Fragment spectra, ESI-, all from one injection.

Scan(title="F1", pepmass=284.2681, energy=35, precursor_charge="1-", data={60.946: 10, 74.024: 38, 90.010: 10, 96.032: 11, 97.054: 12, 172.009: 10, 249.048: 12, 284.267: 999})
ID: Ion formula probably C18H35O2-. The selected precursor is its M+1 isotope peak. It comes off at 654 s.

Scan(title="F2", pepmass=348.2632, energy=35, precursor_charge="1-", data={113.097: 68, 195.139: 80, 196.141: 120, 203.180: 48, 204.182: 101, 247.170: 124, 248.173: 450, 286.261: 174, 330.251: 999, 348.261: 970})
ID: Composition C22H35O3-; not identified further. The selected precursor is its M+1 isotope peak. It comes off at 649 s.

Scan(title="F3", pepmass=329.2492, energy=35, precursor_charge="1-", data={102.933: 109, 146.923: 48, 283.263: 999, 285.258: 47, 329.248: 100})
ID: Ion formula probably C22H33O2-. Some main peaks are unassigned, so the spectrum may be mixed. It comes off at 652 s.

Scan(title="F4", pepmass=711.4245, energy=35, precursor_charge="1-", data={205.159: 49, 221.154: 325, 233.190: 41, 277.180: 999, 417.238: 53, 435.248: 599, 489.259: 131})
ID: Ion C40H59N2O9-, likely [M-H]- of C40H60N2O9; structure open. Likely class: Carboxylic acids and derivatives. It comes off at 650 s.
Chance of each structure for C40H60N2O9 [M-H]-: CC(C)(C)c1cc(CCC(=O)OCCNC(=O)C(=O)NCCOC(=O)CCc2cc(C(C)(C)C)c(O)c(C(C)(C)C)c2O)cc(C(C)(C)C)c1O (in silico) 0.13 | CC(C)(C)c1cc(CCC(=O)OCCNC(=O)C(=O)NCCOC(=O)CCc2cc(C(C)(C)C)c(O)c(C(C)(C)CO)c2)cc(C(C)(C)C)c1O (in silico) 0.07 | something else 0.80

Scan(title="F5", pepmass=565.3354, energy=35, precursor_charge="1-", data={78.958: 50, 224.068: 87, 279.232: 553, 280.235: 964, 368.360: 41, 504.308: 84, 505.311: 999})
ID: Composition C27H51NO9P-; not identified further. The selected precursor is its M+1 isotope peak. It comes off at 654 s.

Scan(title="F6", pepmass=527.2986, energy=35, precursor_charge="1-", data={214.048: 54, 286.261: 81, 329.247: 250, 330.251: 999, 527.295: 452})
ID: Composition C27H45NO7P-; not identified further. The selected precursor is its M+1 isotope peak. It comes off at 653 s.

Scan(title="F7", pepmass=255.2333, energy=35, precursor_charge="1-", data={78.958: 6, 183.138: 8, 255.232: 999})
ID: Ion formula probably C16H31O2-. A better scan would help confirm this. It comes off at 650 s.

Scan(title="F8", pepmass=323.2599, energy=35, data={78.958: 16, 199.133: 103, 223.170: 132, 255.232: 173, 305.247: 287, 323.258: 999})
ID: Fragments: 305.247 C20H33O2-, 255.232 C16H31O2-, 223.170 C14H23O2-, 199.133 C11H19O3-. Ion C20H35O3-, likely [M-H]- of C20H36O3; structure open. Likely class: Fatty Acyls. It comes off at 649 s.

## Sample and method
Species: Homo sapiens
Instrument: Thermo Fusion Tribrid Orbitrap
Study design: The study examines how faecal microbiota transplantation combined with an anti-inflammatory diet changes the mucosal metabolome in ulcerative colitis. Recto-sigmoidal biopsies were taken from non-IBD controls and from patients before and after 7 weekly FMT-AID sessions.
Sample: material: colon biopsy; clinical group: ulcerative colitis; treatment: after FMT-AID; factor: Post-FMT; sample source: Biopsy
Data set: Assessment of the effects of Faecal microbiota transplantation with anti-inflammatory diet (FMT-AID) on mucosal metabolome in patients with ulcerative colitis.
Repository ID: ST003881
